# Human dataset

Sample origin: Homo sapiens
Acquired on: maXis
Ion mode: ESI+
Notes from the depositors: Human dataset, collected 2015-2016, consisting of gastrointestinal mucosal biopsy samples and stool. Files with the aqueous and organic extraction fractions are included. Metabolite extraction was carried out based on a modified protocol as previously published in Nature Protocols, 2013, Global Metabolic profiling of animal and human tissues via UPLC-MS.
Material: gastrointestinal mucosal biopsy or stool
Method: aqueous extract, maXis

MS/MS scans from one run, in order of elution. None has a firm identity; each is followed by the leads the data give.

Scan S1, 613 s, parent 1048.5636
1048.5646 100 C57H78N9O8S+ (precursor)
392.1912 64
578.2715 57
691.3679 56
935.4819 49 C51H67N8O7S+
245.1284 46
823.3966 44
936.4747 40
822.4002 33
358.2139 33
Identity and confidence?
[M+H]+ of C57H77N9O8S; a weak lead is CCC(C)C1NC(=O)C(Cc2c[nH]c3ccccc23)NC(=O)C(Cc2ccccc2)NC(=O)C(Cc2ccccc2)NC(=O)C2CCCN2C(=O)C(CC(C)C)NC(=O)C(CC(C)C)NC(=O)C(CCSC)NC1=O or something close to it. This scan alone may not settle the call. Confidence 0.51.
Ranked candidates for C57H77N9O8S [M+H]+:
- CCC(C)C1NC(=O)C(Cc2c[nH]c3ccccc23)NC(=O)C(Cc2ccccc2)NC(=O)C(Cc2ccccc2)NC(=O)C2CCCN2C(=O)C(CC(C)C)NC(=O)C(CC(C)C)NC(=O)C(CCSC)NC1=O, p=0.13
- CCC(C)C1NC(=O)C(Cc2c[nH]c3ccccc23)NC(=O)C(Cc2ccccc2)NC(=O)C(Cc2ccccc2)NC(=O)C2CCCN2C(=O)C(C(C)CC)NC(=O)C(C(C)CC)NC(=O)C(CCSC)NC1=O (in silico), p=0.06
- none of these, p=0.81

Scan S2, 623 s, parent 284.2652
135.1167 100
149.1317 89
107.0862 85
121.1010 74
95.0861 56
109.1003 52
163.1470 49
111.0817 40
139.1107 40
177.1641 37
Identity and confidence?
Likely formula C18H34O2 ([M+H]+, ion C18H35O2+). What was isolated is the M+1 isotope of that ion. Confidence 0.73.

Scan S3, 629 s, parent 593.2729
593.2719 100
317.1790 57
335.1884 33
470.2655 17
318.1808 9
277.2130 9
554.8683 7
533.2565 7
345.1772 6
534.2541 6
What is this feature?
Unknown.

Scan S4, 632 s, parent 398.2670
135.0446 100 C8H7O2+
398.2675 41 C25H36NO3+ (precursor)
131.0474 40
161.0590 19 C10H9O2+
149.0594 16 C9H9O2+
311.1562 16
175.0733 15
187.0754 15 C12H11O2+
136.0471 14
283.1620 13
What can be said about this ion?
Likely formula C25H35NO3 ([M+H]+, ion C25H36NO3+). Class: Benzodioxoles. Confidence 0.81.
Ranked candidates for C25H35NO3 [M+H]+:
- CC(C)CCNC(=O)C=CC=CCCCCCCC=Cc1ccc2c(c1)OCO2, p=0.15
- CC(C)C(C)NC(=O)C=CC=CCCCCCCC=Cc1ccc2c(c1)OCO2, p=0.13
- O=C(C=CCCCCCCCCC=Cc1ccc2c(c1)OCO2)N1CCCCC1, p=0.05
- CC(C)CNC(=O)C=CC=CCCCCCCCC=Cc1ccc2c(c1)OCO2 (in silico), p=0.05
- none of these, p=0.62

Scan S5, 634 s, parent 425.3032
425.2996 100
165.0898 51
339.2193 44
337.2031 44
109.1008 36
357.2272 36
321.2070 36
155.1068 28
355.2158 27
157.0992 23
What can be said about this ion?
By mass alone: 155.1068 C9H15O2+, 109.1008 C8H13+.

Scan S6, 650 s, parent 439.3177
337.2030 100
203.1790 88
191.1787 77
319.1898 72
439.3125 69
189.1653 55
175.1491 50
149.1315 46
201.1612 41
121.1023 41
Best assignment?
Unassigned.

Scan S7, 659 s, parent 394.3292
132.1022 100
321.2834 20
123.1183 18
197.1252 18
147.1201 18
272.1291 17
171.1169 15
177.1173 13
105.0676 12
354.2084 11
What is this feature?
Ion formula probably C24H44NO3+. Much of the strong signal is not assigned to this ion.

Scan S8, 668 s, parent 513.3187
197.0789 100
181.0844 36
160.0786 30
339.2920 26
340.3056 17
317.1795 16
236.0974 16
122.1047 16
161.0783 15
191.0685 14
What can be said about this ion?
Unassigned.

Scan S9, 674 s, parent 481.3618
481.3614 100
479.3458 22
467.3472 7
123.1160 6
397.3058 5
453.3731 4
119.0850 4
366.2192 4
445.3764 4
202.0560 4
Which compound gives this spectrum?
By mass alone: 123.1160 C9H15+, 119.0850 C9H11+.

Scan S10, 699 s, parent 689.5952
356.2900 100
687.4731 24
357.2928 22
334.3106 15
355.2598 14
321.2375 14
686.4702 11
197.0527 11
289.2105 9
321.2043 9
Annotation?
No annotation.

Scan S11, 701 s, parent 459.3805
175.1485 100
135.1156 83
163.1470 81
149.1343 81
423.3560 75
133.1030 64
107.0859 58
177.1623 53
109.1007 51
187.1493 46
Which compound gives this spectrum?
Ion formula C30H51O3+; adduct and structure open.

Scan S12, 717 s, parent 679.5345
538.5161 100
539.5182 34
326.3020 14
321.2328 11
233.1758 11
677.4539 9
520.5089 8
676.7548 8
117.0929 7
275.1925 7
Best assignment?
Ion formula probably C36H76N2O7P+.

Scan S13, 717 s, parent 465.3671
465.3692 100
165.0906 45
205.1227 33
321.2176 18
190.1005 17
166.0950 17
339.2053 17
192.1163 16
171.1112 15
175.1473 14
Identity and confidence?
Tentative formulas, best first: C27H49N2O4+, score 0.15.

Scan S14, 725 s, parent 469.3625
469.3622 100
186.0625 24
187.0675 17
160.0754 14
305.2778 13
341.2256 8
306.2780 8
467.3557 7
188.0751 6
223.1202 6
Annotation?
Ion formula probably C26H49N2O5+.

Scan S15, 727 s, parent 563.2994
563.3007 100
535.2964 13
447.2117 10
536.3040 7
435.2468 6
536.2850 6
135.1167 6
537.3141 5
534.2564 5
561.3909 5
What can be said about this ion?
By mass alone: 135.1167 C10H15+.

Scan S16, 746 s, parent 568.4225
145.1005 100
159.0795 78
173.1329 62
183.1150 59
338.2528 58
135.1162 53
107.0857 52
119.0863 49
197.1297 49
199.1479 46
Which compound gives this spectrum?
By mass alone: 173.1329 C13H17+, 145.1005 C11H13+, 135.1162 C10H15+, 119.0863 C9H11+, 107.0857 C8H11+.

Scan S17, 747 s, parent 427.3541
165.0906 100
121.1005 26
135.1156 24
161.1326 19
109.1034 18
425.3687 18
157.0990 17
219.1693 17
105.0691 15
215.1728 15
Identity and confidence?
By mass alone: 161.1326 C12H17+, 121.1005 C9H13+, 105.0691 C8H9+. Tentative formulas, best first: C29H47O2+, score 0.21.

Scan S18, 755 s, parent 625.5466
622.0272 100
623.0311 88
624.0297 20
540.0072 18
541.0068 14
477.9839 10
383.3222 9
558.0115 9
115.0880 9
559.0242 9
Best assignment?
Ion formula C37H73N2O5+; adduct and structure open. Much of the strong signal is not assigned to this ion.

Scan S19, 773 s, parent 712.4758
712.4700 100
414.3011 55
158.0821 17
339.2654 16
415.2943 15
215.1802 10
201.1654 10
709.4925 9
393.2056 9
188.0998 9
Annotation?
Not annotated.

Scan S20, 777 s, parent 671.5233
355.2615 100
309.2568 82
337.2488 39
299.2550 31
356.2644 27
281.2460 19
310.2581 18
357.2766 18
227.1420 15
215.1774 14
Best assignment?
Unassigned.

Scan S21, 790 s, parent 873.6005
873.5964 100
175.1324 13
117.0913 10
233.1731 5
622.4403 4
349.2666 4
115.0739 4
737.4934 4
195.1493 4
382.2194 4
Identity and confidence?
By mass alone: 117.0913 C6H13O2+.

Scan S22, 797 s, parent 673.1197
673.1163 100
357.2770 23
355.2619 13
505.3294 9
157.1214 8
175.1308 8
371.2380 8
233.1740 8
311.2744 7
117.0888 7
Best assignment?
Not annotated.

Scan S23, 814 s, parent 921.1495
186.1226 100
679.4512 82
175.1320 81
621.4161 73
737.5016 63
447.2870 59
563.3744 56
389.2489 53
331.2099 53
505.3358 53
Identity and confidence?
Unknown.
